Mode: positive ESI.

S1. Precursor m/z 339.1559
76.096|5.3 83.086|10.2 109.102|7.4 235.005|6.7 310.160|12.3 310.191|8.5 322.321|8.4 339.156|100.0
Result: Composition C19H24NaO4+; not identified further. This ion alone may not settle the call. Elutes at 7.4 min.

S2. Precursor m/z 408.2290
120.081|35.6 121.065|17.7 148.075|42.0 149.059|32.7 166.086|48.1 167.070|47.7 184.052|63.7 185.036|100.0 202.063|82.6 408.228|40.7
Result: Ion formula probably C23H35ClNO3+. Estimated probability 0.54. Elutes at 7.2 min.
Candidates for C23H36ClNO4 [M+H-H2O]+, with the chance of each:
- CCCCCCCC(O)CC=CCCC(=O)NCC(=CCl)C1=CCCC(O)C1=O (in silico) 0.10
- CCCCCCCC(O)CC=CCCC(=O)NCC(=CCl)C1=CC(O)CCC1=O (in silico) 0.04
- not listed 0.86
Peak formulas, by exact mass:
- m/z 120.081 C8H10N+
- m/z 121.065 C8H9O+
- m/z 148.075 C9H10NO+
- m/z 149.059 C9H9O2+
- m/z 166.086 C9H12NO2+
- m/z 167.070 C9H11O3+
- m/z 184.052 C9H11ClNO+
- m/z 185.036 C9H10ClO2+
- m/z 202.063 C9H13ClNO2+
- m/z 408.228 C23H35ClNO3+ precursor

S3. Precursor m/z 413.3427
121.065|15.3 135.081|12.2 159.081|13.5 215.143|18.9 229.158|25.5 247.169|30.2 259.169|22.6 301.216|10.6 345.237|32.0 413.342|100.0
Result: Composition C28H45O2+; not identified further. Estimated probability 0.99. Elutes at 8.6 min.
Candidates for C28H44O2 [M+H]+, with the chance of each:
- 3beta-hydroxyergosta-8,24(28)-dien-7-one, C=C(CCC(C)C1CCC2C3=C(CCC21C)C1(C)CCC(O)CC1CC3=O)C(C)C 0.10
- not listed 0.90
Peak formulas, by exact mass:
- m/z 121.065 C8H9O+
- m/z 135.081 C9H11O+
- m/z 159.081 C11H11O+
- m/z 215.143 C15H19O+ (C13H26O lost)
- m/z 229.158 C16H21O+ (C12H24O lost)
- m/z 247.169 C16H23O2+ (C12H22 lost)
- m/z 259.169 C17H23O2+ (C11H22 lost)
- m/z 301.216 C20H29O2+ (C8H16 lost)
- m/z 413.342 C28H45O2+ precursor

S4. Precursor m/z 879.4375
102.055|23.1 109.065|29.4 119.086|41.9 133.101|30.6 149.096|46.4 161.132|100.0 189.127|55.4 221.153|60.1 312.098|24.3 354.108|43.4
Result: Low-mass fragments fit 161.132 C12H17+, 133.101 C10H13+, 119.086 C9H11+, 102.055 C4H8NO2+. Elutes at 5.9 min.

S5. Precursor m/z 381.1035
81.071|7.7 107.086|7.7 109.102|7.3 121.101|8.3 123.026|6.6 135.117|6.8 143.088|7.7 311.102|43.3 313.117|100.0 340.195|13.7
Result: Low-mass fragments fit 135.117 C10H15+, 121.101 C9H13+, 109.102 C8H13+, 107.086 C8H11+, 81.071 C6H9+. Elutes at 6.5 min.

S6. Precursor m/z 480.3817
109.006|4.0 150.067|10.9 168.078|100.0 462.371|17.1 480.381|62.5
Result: Precursor loses H2O to 462.371. Ranked ion formulas (unconfirmed): C25H55NO5P+ 0.25. Elutes at 6.2 min.

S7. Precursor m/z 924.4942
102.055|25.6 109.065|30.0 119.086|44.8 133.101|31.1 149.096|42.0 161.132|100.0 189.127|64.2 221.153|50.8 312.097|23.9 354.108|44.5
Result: Ion formula probably C47H74NO17+. Estimated probability 0.75. Elutes at 5.9 min.
Peak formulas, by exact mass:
- m/z 109.065 C7H9O+
- m/z 119.086 C9H11+
- m/z 133.101 C10H13+
- m/z 149.096 C10H13O+
- m/z 161.132 C12H17+
- m/z 189.127 C13H17O+
- m/z 221.153 C14H21O2+
- m/z 354.108 C20H18O6+•

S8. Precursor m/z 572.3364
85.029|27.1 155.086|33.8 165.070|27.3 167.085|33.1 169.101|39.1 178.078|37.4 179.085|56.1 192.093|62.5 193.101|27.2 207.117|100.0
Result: Ranked ion formulas (unconfirmed): C36H46NO5+ 0.50. If C36H46NO5+: fragment formulas: 207.117 C16H15+, 193.101 C15H13+, 179.085 C14H11+, 169.101 C13H13+, 167.085 C13H11+, 165.070 C13H9+, 155.086 C12H11+, 85.029 C4H5O2+. Elutes at 8.0 min.

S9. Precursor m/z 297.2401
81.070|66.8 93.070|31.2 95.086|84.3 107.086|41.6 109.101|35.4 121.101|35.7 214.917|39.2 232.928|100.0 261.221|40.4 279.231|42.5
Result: Composition C18H33O3+; not identified further. Estimated probability 1.00. Elutes at 6.1 min.
Peak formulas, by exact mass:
- m/z 81.070 C6H9+
- m/z 93.070 C7H9+
- m/z 95.086 C7H11+
- m/z 107.086 C8H11+ (C10H22O3 lost)
- m/z 109.101 C8H13+ (C10H20O3 lost)
- m/z 121.101 C9H13+ (C9H20O3 lost)
- m/z 261.221 C18H29O+ (2 H2O lost)
- m/z 279.231 C18H31O2+ (H2O lost)

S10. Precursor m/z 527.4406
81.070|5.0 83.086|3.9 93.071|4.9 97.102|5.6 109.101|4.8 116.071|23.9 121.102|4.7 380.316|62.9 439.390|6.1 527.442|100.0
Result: Ion formula probably C30H59N2O5+. Estimated probability 0.51. Elutes at 5.7 min.
Peak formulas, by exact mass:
- m/z 81.070 C6H9+
- m/z 83.086 C6H11+
- m/z 93.071 C7H9+
- m/z 97.102 C7H13+
- m/z 109.101 C8H13+
- m/z 116.071 C5H10NO2+
- m/z 121.102 C9H13+
- m/z 380.316 C23H42NO3+ (C7H17NO2 lost)
- m/z 439.390 C26H51N2O3+ (C4H8O2 lost)
- m/z 527.442 C30H59N2O5+ precursor

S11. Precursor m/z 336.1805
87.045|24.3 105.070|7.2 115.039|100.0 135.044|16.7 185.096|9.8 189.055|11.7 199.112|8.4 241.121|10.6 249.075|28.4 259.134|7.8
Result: Ion formula probably C18H26NO5+. Estimated probability 0.63. Elutes at 5.8 min.
Peak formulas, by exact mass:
- m/z 87.045 C4H7O2+
- m/z 105.070 C8H9+
- m/z 115.039 C5H7O3+
- m/z 135.044 C8H7O2+
- m/z 185.096 C13H13O+ (C5H13NO4 lost)
- m/z 189.055 C11H9O3+ (C7H17NO2 lost)
- m/z 199.112 C14H15O+ (C4H11NO4 lost)
- m/z 249.075 C13H13O5+ (C5H13N lost)
- m/z 259.134 C16H19O3+ (C2H7NO2 lost)

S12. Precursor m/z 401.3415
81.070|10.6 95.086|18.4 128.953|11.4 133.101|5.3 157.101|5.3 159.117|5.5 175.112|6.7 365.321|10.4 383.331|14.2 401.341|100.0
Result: Likely 7-Oxocholesterol, CC(C)CCCC(C)C1CCC2C3C(=O)C=C4CC(O)CCC4(C)C3CCC12C or a close isomer (C27H44O2, [M+H]+). Estimated probability 0.73. Elutes at 10.3 min.
Candidates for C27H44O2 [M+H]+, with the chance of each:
- 7-Oxocholesterol, CC(C)CCCC(C)C1CCC2C3C(=O)C=C4CC(O)CCC4(C)C3CCC12C 0.43
- CC(C)CCCC(C)C1CCC2C3C(=O)C4OC45CCCCC5(C)C3CCC12C 0.06
- 7-Dehydrocholesterol 5,6-oxide, CC(C)CCCC(C)C1CCC2C3=CC4OC45CC(O)CCC5(C)C3CCC21C 0.04
- not listed 0.47
Peak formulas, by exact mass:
- m/z 81.070 C6H9+
- m/z 95.086 C7H11+
- m/z 133.101 C10H13+
- m/z 157.101 C12H13+
- m/z 159.117 C12H15+
- m/z 175.112 C12H15O+
- m/z 365.321 C27H41+ (2 H2O lost)
- m/z 383.331 C27H43O+ (H2O lost)
- m/z 401.341 C27H45O2+ precursor

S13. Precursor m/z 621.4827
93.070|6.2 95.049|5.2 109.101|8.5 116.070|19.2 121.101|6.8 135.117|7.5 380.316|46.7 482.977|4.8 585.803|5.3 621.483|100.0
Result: Low-mass fragments fit 135.117 C10H15+, 121.101 C9H13+, 116.070 C5H10NO2+, 109.101 C8H13+, 93.070 C7H9+. Ranked ion formulas (unconfirmed): C36H65N2O6+ 0.11. Elutes at 5.6 min.

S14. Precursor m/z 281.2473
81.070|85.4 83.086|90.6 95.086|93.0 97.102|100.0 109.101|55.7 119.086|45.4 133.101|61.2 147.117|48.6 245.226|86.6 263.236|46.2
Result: Composition C18H33O2+; not identified further. This scan alone may not settle the call. Estimated probability 0.94. Elutes at 8.6 min.
Peak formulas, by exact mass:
- m/z 81.070 C6H9+
- m/z 83.086 C6H11+ (C12H22O2 lost)
- m/z 95.086 C7H11+ (C11H22O2 lost)
- m/z 97.102 C7H13+ (C11H20O2 lost)
- m/z 109.101 C8H13+ (C10H20O2 lost)
- m/z 119.086 C9H11+ (C9H22O2 lost)
- m/z 133.101 C10H13+ (C8H20O2 lost)
- m/z 147.117 C11H15+ (C7H18O2 lost)
- m/z 245.226 C18H29+ (2 H2O lost)
- m/z 263.236 C18H31O+ (H2O lost)

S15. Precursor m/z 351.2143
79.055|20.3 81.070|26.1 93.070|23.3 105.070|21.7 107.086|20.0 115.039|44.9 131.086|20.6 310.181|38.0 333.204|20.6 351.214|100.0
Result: Precursor loses H2O to 333.204. Low-mass fragments fit 131.086 C10H11+, 115.039 C5H7O3+, 107.086 C8H11+, 105.070 C8H9+, 93.070 C7H9+, 81.070 C6H9+, 79.055 C6H7+. Elutes at 5.4 min.

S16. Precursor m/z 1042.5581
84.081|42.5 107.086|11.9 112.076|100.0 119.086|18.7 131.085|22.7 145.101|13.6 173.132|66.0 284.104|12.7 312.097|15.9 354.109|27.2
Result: Low-mass fragments fit 173.132 C13H17+, 145.101 C11H13+, 131.085 C10H11+, 119.086 C9H11+, 107.086 C8H11+, 84.081 C5H10N+. Often a marker: 84.081 (lysine or pipecolate immonium); isomers are possible. Elutes at 6.2 min.

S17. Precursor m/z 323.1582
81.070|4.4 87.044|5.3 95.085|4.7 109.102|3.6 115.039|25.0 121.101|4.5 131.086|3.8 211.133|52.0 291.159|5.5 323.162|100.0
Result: Low-mass fragments fit 131.086 C10H11+, 121.101 C9H13+, 115.039 C5H7O3+, 109.102 C8H13+, 95.085 C7H11+, 87.044 C4H7O2+, 81.070 C6H9+. Ranked ion formulas (unconfirmed): C16H23N2O5+ 0.26. Elutes at 6.4 min.

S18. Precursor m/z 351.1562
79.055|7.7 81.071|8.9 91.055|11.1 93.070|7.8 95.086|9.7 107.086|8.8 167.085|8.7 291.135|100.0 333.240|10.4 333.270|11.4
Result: Likely formula C20H24O4 ([M+Na]+, ion C20H24NaO4+). Estimated probability 0.78. Elutes at 5.9 min.
Peak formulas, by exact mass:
- m/z 79.055 C6H7+
- m/z 81.071 C6H9+
- m/z 91.055 C7H7+
- m/z 93.070 C7H9+
- m/z 95.086 C7H11+
- m/z 107.086 C8H11+
- m/z 167.085 C13H11+ (C7H13NaO4 lost)
- m/z 291.135 C18H20NaO2+ (C2H4O2 lost)

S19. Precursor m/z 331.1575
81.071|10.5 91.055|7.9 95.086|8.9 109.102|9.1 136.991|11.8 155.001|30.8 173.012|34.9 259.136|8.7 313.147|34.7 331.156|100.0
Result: Precursor loses H2O to 313.147. Low-mass fragments fit 109.102 C8H13+, 95.086 C7H11+, 91.055 C7H7+, 81.071 C6H9+. Often a marker: 91.055 (benzyl or tropylium); isomers are possible. Elutes at 6.0 min.

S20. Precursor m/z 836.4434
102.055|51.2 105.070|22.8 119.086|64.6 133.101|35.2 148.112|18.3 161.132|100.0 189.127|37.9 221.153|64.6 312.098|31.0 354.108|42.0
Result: Low-mass fragments fit 161.132 C12H17+, 148.112 C10H14N+, 133.101 C10H13+, 119.086 C9H11+, 105.070 C8H9+, 102.055 C4H8NO2+. Elutes at 6.3 min.

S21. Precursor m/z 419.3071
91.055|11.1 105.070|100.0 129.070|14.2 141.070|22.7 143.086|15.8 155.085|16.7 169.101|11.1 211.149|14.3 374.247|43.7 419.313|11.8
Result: Low-mass fragments fit 169.101 C13H13+, 155.085 C12H11+, 143.086 C11H11+, 141.070 C11H9+, 129.070 C10H9+, 105.070 C8H9+, 91.055 C7H7+. Ranked ion formulas (unconfirmed): C28H39N2O+ 0.11. Elutes at 7.7 min.

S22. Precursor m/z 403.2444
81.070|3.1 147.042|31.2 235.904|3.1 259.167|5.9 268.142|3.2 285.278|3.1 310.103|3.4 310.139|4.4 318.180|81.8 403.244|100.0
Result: Likely formula C22H36O5 ([M+Na]+, ion C22H36NaO5+). This scan alone may not settle the call. Estimated probability 0.77. Elutes at 7.1 min.
Candidates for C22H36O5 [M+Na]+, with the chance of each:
- COC1OC2(OC)CC(O)C(C)C2C2C(C(C)=CCC=C(C)C)CC(O)C12 0.06
- CCCCCC(C=CC1C(OC)CC(=O)C1CC=CCCCC(=O)O)OC 0.04
- not listed 0.90
Peak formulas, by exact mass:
- m/z 147.042 C7H8NaO2+
- m/z 259.167 C15H24NaO2+ (C7H12O3 lost)
- m/z 318.180 C17H27NaO4+•
- m/z 403.244 C22H36NaO5+ precursor

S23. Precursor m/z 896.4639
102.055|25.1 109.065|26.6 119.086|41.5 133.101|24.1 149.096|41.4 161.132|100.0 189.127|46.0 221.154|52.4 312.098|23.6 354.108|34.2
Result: Low-mass fragments fit 161.132 C12H17+, 133.101 C10H13+, 119.086 C9H11+, 102.055 C4H8NO2+. Elutes at 6.0 min.

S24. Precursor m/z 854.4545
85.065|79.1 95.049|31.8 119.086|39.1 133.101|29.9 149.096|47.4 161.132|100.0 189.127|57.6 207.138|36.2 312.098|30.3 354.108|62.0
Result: Low-mass fragments fit 161.132 C12H17+, 133.101 C10H13+, 119.086 C9H11+, 95.049 C6H7O+, 85.065 C5H9O+. Elutes at 5.5 min.

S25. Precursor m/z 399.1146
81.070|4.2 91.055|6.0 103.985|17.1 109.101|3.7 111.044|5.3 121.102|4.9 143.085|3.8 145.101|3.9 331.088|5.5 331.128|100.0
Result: Low-mass fragments fit 111.044 C6H7O2+, 91.055 C7H7+. Ranked ion formulas (unconfirmed): C15H29O6P2S+ 0.08. Elutes at 5.4 min.

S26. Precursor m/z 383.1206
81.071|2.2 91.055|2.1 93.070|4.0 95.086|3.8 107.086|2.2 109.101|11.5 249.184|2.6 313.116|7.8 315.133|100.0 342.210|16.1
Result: Low-mass fragments fit 109.101 C8H13+. Ranked ion formulas (unconfirmed): C18H20N2NaO6+ 0.09. Elutes at 6.9 min.

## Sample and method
Organism or sample type: Stachytarpheta cayennensis
Mass spectrometer: Q Exactive
Run details: extract: methanol-water (4:1); material: plant; method: C18 reverse phase, positive mode, Q Exactive; latitude and longitude as deposited: 21.64 N, 158.07 W
Project: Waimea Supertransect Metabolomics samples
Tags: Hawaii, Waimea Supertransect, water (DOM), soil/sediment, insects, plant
